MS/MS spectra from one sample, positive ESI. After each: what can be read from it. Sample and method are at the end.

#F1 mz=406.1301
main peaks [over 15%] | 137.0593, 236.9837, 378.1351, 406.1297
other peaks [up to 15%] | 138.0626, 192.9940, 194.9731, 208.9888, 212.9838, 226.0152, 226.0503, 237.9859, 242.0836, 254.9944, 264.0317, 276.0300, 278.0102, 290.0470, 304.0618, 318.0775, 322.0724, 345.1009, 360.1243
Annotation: Losses from the precursor: CO to 378.1351, CH2O2 to 360.1243. Elutes at 9.5 min.

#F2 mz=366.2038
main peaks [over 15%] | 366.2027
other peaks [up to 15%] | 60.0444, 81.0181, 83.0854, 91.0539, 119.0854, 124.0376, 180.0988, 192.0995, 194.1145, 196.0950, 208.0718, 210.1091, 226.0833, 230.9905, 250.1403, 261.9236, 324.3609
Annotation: Unknown. Elutes at 10.5 min.

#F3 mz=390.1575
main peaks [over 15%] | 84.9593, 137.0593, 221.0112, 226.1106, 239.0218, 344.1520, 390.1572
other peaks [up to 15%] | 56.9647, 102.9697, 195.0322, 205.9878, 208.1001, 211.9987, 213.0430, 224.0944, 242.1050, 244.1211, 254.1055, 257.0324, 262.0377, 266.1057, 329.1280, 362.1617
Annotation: Losses from the precursor: CH2O2 to 344.1520. Formula candidates: C20H25ClN3O3+ (score 0.46, explains 81%). Elutes at 9.5 min.

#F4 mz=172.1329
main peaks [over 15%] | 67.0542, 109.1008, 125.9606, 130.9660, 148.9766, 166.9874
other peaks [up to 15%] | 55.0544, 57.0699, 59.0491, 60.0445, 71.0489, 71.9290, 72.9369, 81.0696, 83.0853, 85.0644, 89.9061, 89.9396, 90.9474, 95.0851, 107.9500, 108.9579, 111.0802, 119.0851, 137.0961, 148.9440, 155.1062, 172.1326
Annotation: Likely formula C9H14O2 ([M+NH4]+, ion C9H18NO2+). Much of the strong signal is not assigned to this ion. Elutes at 9.1 min.

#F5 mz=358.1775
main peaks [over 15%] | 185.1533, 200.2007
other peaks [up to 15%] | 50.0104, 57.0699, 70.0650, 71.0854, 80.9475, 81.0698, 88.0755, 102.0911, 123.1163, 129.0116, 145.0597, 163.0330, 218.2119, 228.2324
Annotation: Likely formula C19H29NO3 ([M+K]+, ion C19H29KNO3+). Class: Phenols. Another ion of the same compound would help confirm this. Confidence 0.83. Elutes at 9.9 min.
Peak assignments: 200.2007: C12H26NO+; 185.1533: C11H21O2+; 102.0911: C5H12NO+; 88.0755: C4H10NO+; 71.0854: C5H11+; 70.0650: C4H8N+

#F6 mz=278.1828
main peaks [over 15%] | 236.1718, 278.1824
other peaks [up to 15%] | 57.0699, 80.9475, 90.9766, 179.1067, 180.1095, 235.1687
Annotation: Composition C17H25O3+; not identified further. The selected precursor is its M+1 isotope peak. Elutes at 9.2 min.

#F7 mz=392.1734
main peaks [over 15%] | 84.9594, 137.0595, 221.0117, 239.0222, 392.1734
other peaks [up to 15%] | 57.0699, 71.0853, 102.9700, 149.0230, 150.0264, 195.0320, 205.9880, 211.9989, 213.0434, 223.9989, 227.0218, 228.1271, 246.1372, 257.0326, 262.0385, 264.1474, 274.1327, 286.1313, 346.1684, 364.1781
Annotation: Losses from the precursor: CH2O2 to 346.1684. Elutes at 9.9 min.

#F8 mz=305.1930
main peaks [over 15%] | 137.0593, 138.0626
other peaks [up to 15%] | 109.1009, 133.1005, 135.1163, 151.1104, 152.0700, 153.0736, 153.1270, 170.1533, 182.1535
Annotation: No confident match or formula. Elutes at 9.5 min.

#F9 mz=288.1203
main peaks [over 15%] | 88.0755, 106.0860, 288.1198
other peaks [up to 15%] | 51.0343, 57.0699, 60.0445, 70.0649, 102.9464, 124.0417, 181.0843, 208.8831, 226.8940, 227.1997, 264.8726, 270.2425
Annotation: Formula candidates: C9H23NO7P+ (score 0.36, explains 54%). Elutes at 9.6 min.

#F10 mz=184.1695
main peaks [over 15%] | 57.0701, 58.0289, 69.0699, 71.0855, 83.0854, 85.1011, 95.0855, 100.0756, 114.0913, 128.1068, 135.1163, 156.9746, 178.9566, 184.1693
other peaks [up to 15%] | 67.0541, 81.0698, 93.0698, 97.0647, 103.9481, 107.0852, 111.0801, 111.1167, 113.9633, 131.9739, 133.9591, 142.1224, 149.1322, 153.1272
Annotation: Probably FA 10:1 amide of methylamine, C11H21NO, as [M+H]+. Confidence 0.80. Elutes at 9.9 min.
Peak assignments: 184.1693: C11H22NO+ (precursor); 153.1272: C10H17O+ loss of CH5N; 149.1322: C11H17+ loss of H2O + NH3; 142.1224: C8H16NO+ loss of C3H6; 135.1163: C10H15+ loss of CH7NO; 128.1068: C7H14NO+ loss of C4H8; 114.0913: C6H12NO+ loss of C5H10; 111.1167: C8H15+ loss of C3H7NO; 111.0801: C7H11O+ loss of C4H11N; 107.0852: C8H11+ loss of C3H11NO; 100.0756: C5H10NO+ loss of C6H12; 97.0647: C6H9O+ loss of C5H13N; 95.0855: C7H11+ loss of C4H11NO; 93.0698: C7H9+ loss of C4H13NO; 85.1011: C6H13+ loss of C5H9NO; 83.0854: C6H11+; 81.0698: C6H9+; 71.0855: C5H11+; 69.0699: C5H9+; 67.0541: C5H7+; 58.0289: C2H4NO+; 57.0701: C4H9+

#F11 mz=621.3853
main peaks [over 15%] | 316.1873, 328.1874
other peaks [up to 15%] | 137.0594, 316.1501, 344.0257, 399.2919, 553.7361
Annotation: Formula candidates: C32H53N4O8+ (score 0.09, explains 90%). Elutes at 9.5 min.

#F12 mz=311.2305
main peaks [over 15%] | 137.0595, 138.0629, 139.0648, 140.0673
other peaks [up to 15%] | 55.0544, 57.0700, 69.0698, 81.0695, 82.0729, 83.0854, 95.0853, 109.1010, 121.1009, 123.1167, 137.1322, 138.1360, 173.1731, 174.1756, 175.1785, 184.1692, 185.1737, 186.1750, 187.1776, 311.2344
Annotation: Best ion formula, uncertain: C17H31N2O3+. Much of the strong signal is not assigned to this ion. Elutes at 9.9 min.

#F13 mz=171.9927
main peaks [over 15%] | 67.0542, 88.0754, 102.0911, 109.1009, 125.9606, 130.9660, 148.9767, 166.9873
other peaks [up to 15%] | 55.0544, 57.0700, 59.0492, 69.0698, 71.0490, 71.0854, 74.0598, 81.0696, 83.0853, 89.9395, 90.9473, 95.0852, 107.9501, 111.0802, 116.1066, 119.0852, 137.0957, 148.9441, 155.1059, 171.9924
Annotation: Reads as inorganic or metal-containing ion. Confidence 0.80. Elutes at 9.2 min.

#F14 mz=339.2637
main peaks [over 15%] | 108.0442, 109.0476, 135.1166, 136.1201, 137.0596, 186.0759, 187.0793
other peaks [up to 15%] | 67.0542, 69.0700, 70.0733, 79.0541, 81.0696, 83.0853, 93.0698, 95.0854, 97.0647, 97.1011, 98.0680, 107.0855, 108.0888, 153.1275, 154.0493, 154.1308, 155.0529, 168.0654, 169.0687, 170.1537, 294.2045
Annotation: Tentatively Homodihydrocapsaicin I, COc1cc(CNC(=O)CCCCCCCC(C)C)ccc1O or a related isomer (C19H31NO3, [M+NH4]+). Confidence 0.52. Elutes at 9.4 min.
Peak assignments: 170.1537: C10H20NO+; 168.0654: C8H10NO3+; 154.0493: C7H8NO3+; 153.1275: C10H17O+; 137.0596: C8H9O2+; 135.1166: C10H15+; 108.0442: C6H6NO+; 107.0855: C8H11+; 97.0647: C6H9O+; 95.0854: C7H11+; 93.0698: C7H9+; 83.0853: C6H11+; 81.0696: C6H9+; 79.0541: C6H7+; 69.0700: C5H9+; 67.0542: C5H7+
Chance of each structure for C19H31NO3 [M+NH4]+: Homodihydrocapsaicin I, COc1cc(CNC(=O)CCCCCCCC(C)C)ccc1O 15%; other 85%

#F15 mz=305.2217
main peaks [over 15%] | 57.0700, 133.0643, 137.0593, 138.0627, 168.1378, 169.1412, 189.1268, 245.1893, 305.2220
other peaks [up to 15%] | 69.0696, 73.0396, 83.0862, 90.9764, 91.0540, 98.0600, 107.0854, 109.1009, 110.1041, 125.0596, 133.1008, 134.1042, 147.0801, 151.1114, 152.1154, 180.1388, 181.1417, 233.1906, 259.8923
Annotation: Likely formula C18H28N2O2 ([M+H]+, ion C18H29N2O2+). This scan alone may not settle the call. Confidence 0.71. Elutes at 9.3 min.
Peak assignments: 305.2220: C18H29N2O2+ (precursor); 245.1893: C17H25O+ loss of CH4N2O; 189.1268: C13H17O+; 168.1378: C10H18NO+; 151.1114: C10H15O+; 137.0593: C8H9O2+; 133.1008: C10H13+; 133.0643: C9H9O+; 57.0700: C4H9+

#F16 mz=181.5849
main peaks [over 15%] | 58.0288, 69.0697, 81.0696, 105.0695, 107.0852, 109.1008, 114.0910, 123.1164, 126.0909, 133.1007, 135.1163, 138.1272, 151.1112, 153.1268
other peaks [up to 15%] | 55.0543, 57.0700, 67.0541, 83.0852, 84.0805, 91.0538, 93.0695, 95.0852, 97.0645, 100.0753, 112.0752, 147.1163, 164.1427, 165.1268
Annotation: No annotation. Elutes at 9.5 min.

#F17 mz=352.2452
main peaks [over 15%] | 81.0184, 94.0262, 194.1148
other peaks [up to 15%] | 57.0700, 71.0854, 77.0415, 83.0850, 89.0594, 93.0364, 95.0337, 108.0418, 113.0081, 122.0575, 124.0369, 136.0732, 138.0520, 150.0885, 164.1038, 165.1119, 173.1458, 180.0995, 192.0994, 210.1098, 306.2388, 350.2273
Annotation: Likely formula C18H35NO4 ([M+Na]+, ion C18H35NNaO4+). Confidence 0.78. Elutes at 10.2 min.
Peak assignments: 210.1098: C9H17NNaO3+; 194.1148: C9H17NNaO2+; 180.0995: C8H15NNaO2+; 165.1119: C7H17O4+; 150.0885: C7H13NNaO+; 108.0418: C4H7NNaO+; 94.0262: C3H5NNaO+; 81.0184: CH5O4+
Chance of each structure for C18H35NO4 [M+Na]+: CCCCCCCCC1OOC(CCCCCCCC(N)=O)O1 (in silico) 19%; other 81%

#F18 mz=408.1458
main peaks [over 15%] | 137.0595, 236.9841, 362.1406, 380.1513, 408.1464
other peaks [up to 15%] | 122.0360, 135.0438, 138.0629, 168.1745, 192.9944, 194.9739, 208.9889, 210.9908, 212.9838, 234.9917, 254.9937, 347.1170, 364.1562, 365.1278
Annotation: Losses from the precursor: CO to 380.1513, CH2O2 to 362.1406. Elutes at 9.9 min.

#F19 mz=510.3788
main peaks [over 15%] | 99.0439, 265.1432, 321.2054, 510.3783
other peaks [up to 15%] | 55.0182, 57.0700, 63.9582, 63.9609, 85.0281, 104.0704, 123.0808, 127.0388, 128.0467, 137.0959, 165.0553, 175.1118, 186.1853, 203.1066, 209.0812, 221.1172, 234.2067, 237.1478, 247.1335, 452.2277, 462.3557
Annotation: Formula candidates: C29H52NO6+ (score 0.79, explains 80%). Under C29H52NO6+: assigned ions: 321.2054 C19H29O4+, 265.1432 C15H21O4+, 221.1172 C13H17O3+, 209.0812 C11H13O4+, 99.0439 C5H7O2+. Elutes at 10.0 min.

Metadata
Method: laboratory 16
Run type: pooled QC
Data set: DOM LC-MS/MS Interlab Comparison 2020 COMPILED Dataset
